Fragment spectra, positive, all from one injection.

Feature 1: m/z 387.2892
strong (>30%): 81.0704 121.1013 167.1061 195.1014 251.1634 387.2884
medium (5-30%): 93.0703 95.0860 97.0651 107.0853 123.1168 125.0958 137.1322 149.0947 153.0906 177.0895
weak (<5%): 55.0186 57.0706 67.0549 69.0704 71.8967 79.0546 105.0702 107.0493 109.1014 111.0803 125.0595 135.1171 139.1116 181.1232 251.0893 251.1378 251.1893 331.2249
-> Likely formula C25H38O3 ([M+H]+, ion C25H39O3+). Estimated probability 0.76. It comes off at 529 s.
Chance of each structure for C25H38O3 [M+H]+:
  11% CC(C)CC(CC1=CCC2CC1C2(C)C)C1C(=O)C(C)(C)C(=O)C(C)(C)C1=O
  7% CC(C)CC1CC2(CC3CC(C2)C3(C)C)OC2=C1C(=O)C(C)(C)C(=O)C2(C)C
  6% C=CC1(CCC=C(C)C)CC(CC(C)C)C2=C(O1)C(C)(C)C(=O)C(C)(C)C2=O
  4% CC(C)=CCCC1=CCC2(C(=O)C(C)(C)C(=O)C(C)(C)C2=O)C(CC(C)C)C1
  3% CC(C)CC1C2=C(OC3(C)C=CC(C(C)C)CC13)C(C)(C)C(=O)C(C)(C)C2=O
  69% other
Fragment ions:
  55.0186 C3H3O+
  81.0704 C6H9+
  93.0703 C7H9+
  95.0860 C7H11+
  97.0651 C6H9O+
  107.0853 C8H11+
  109.1014 C8H13+
  121.1013 C9H13+
  123.1168 C9H15+
  125.0958 C8H13O+
  137.1322 C10H17+
  139.1116 C9H15O+
  153.0906 C9H13O2+
  167.1061 C10H15O2+
  195.1014 C11H15O3+
  251.1634 C15H23O3+
  387.2884 C25H39O3+ precursor

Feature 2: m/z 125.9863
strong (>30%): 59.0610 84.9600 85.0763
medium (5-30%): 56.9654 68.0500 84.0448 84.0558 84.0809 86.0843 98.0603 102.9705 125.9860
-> Reads as inorganic or metal-containing ion. This scan alone may not settle the call. Estimated probability 0.76. It comes off at 521 s.

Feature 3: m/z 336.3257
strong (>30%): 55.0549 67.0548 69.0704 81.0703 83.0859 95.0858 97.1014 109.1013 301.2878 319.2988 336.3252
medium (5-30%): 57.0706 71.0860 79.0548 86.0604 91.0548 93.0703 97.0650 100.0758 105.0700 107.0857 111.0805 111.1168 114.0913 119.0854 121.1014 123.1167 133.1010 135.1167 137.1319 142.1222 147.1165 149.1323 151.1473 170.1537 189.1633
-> Tentatively the lipid FA 22:2 amide (C22H41NO, [M+H]+). Estimated probability 0.53. It comes off at 519 s.
Fragment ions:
  55.0549 C4H7+
  57.0706 C4H9+
  67.0548 C5H7+
  69.0704 C5H9+
  71.0860 C5H11+
  79.0548 C6H7+
  81.0703 C6H9+
  83.0859 C6H11+
  86.0604 C4H8NO+
  91.0548 C7H7+
  93.0703 C7H9+
  95.0858 C7H11+
  97.0650 C6H9O+
  97.1014 C7H13+
  100.0758 C5H10NO+
  105.0700 C8H9+
  107.0857 C8H11+
  109.1013 C8H13+
  111.0805 C7H11O+
  111.1168 C8H15+
  114.0913 C6H12NO+
  119.0854 C9H11+
  121.1014 C9H13+
  123.1167 C9H15+
  133.1010 C10H13+
  135.1167 C10H15+
  137.1319 C10H17+
  142.1222 C8H16NO+
  147.1165 C11H15+
  149.1323 C11H17+
  170.1537 C10H20NO+
  319.2988 C22H39O+ loss of NH3
  336.3252 C22H42NO+ precursor

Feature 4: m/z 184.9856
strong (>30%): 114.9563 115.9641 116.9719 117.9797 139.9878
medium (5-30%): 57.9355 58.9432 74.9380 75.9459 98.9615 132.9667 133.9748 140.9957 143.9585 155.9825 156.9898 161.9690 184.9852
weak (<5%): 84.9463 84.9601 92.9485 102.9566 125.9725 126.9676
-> Reads as inorganic or metal-containing ion. Estimated probability 0.80. It comes off at 522 s.

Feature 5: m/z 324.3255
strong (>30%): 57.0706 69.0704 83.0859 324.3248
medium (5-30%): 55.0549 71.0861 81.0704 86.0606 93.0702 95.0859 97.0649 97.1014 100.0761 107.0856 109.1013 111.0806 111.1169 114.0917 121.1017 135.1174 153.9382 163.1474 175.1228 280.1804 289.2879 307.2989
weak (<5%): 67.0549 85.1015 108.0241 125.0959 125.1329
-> Likely the lipid FA 21:1 amide (C21H41NO, [M+H]+). Estimated probability 0.74. It comes off at 533 s.
Fragment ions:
  55.0549 C4H7+
  57.0706 C4H9+
  67.0549 C5H7+
  69.0704 C5H9+
  71.0861 C5H11+
  81.0704 C6H9+
  83.0859 C6H11+
  85.1015 C6H13+
  86.0606 C4H8NO+
  93.0702 C7H9+
  95.0859 C7H11+
  97.0649 C6H9O+
  97.1014 C7H13+
  100.0761 C5H10NO+
  107.0856 C8H11+
  109.1013 C8H13+
  111.0806 C7H11O+
  111.1169 C8H15+
  114.0917 C6H12NO+
  121.1017 C9H13+
  125.0959 C8H13O+
  125.1329 C9H17+
  135.1174 C10H15+
  163.1474 C12H19+
  289.2879 C21H37+ loss of H2O + NH3
  307.2989 C21H39O+ loss of NH3
  324.3248 C21H42NO+ precursor

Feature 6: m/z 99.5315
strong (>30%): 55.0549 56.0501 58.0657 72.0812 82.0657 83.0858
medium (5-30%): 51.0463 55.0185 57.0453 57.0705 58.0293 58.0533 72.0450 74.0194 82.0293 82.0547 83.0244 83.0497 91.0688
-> Unknown. It comes off at 527 s.

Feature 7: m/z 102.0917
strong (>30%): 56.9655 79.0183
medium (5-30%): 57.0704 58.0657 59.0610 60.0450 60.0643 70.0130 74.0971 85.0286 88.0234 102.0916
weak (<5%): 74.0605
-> Ion formula C5H12NO+; adduct and structure open. May be an in-source fragment. Some main peaks are unassigned, so the spectrum may be mixed. It comes off at 527 s.

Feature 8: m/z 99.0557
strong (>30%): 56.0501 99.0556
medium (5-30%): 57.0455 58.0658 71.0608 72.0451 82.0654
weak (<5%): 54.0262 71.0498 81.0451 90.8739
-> Likely formula C4H6N2O ([M+H]+, ion C4H7N2O+). Estimated probability 0.89. It comes off at 527 s.
Fragment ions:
  56.0501 C3H6N+ loss of HNCO
  57.0455 C2H5N2+ loss of C2H2O
  71.0608 C3H7N2+ loss of CO
  72.0451 C3H6NO+ loss of HCN
  81.0451 C4H5N2+ loss of H2O
  99.0556 C4H7N2O+ precursor

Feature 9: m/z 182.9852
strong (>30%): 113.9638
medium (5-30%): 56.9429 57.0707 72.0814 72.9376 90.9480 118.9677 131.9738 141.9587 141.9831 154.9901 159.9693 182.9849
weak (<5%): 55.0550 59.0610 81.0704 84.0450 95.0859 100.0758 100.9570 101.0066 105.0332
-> Reads as inorganic or metal-containing ion. Estimated probability 0.80. It comes off at 520 s.

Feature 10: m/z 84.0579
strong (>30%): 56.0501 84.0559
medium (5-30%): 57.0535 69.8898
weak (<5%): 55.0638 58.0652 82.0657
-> Likely formula C3H5N3 ([M+H]+, ion C3H6N3+). It comes off at 523 s.

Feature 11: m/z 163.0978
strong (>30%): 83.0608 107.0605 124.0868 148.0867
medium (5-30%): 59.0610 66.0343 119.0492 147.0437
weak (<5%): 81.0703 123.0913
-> Ion formula C8H11N4+; adduct and structure open. Estimated probability 0.97. It comes off at 518 s.
Fragment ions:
  59.0610 C2H7N2+
  66.0343 C4H4N+ loss of C4H7N3
  83.0608 C4H7N2+ loss of C4H4N2
  107.0605 C6H7N2+ loss of C2H4N2
  124.0868 C6H10N3+ loss of C2HN

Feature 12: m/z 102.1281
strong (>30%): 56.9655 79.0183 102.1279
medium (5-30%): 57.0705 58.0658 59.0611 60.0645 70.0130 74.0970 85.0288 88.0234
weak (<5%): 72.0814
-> Tentative composition C6H16N+. Some main peaks are unassigned, so the spectrum may be mixed. It comes off at 524 s.

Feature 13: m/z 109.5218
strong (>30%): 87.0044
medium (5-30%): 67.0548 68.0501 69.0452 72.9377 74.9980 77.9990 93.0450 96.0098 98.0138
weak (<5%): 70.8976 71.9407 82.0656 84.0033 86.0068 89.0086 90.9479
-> Unknown. It comes off at 517 s.

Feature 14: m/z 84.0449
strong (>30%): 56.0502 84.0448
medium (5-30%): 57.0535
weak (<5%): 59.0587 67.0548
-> Tentative composition C4H6NO+. This scan alone may not settle the call. Estimated probability 0.81. It comes off at 531 s.
Fragment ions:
  56.0502 C3H6N+ loss of CO
  84.0448 C4H6NO+ precursor

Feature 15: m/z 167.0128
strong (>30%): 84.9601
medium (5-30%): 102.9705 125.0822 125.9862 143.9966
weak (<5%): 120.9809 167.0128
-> Reads as inorganic or metal-containing ion. Estimated probability 0.80. It comes off at 527 s.

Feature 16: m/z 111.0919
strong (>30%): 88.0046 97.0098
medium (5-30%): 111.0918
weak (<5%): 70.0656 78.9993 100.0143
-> Ion formula C6H11N2+; adduct and structure open. This scan alone may not settle the call. Some main peaks are unassigned, so the spectrum may be mixed. It comes off at 515 s.

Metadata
Instrument: Q Exactive Plus
Preparation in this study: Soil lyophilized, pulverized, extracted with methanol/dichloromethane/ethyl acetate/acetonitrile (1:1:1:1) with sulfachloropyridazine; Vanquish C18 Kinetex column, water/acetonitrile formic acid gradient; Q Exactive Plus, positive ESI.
Sample metadata: setting: city: Ladera Ranch; method: C18 reverse phase, positive mode, Q Exactive Plus; material: backyard soil; state: CA; extract: methanol/dichloromethane/ethyl acetate/acetonitrile 1:1:1:1
Title: Universtiy of Oklahoma USA soils 2019
